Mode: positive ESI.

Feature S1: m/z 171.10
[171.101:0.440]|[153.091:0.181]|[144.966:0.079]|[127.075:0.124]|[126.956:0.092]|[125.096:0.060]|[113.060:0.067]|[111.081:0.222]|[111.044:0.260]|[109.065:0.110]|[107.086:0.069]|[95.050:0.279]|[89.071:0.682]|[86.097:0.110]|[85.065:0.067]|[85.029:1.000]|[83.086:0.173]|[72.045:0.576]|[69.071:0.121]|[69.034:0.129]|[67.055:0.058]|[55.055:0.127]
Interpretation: No confident match or formula. It comes off at 1.8 min.

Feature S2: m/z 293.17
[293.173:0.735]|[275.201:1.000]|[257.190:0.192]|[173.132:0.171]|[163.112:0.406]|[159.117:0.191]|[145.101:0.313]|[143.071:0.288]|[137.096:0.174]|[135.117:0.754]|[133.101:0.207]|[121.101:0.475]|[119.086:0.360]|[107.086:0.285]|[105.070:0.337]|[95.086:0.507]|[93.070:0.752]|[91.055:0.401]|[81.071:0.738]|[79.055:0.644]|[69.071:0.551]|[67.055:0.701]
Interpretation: No confident match or formula. It comes off at 3.1 min.

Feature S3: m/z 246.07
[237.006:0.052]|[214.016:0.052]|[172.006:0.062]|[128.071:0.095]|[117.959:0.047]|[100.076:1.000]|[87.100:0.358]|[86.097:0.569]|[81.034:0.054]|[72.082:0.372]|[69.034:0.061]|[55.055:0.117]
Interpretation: Not annotated. It comes off at 2.0 min.

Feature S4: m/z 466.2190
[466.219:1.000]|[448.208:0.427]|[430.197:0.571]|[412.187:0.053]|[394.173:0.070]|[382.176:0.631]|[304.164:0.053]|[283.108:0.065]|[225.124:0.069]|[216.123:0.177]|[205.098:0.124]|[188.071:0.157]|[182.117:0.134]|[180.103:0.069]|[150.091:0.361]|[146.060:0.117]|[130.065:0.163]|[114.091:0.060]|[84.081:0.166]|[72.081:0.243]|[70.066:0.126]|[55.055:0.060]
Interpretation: No annotation. It comes off at 1.9 min.

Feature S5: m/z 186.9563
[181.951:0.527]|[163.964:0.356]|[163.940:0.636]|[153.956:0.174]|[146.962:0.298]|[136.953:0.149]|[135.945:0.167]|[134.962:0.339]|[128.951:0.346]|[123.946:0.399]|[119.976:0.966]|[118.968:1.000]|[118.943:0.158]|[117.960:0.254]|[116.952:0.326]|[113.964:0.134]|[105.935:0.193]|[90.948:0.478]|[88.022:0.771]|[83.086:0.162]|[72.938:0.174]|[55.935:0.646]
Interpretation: Reads as inorganic or metal-containing ion. Confidence 0.80. It comes off at 4.6 min.

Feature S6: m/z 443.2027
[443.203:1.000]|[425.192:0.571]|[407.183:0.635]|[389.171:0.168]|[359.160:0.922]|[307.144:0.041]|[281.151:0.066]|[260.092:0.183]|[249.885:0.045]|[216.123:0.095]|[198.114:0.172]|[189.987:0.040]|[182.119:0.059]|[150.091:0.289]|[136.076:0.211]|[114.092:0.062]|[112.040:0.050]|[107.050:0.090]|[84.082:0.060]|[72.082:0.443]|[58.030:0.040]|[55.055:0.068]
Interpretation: Unknown. It comes off at 0.8 min.

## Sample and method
Source: Cladosporium cladosporioides
Acquired on: Q Exactive Plus
Preparation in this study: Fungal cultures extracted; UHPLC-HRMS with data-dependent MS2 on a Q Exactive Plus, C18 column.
Method: UHPLC-HRMS ddMS2 C18 Q Exactive Plus
Study: environmental fungi dataset 01
Keywords: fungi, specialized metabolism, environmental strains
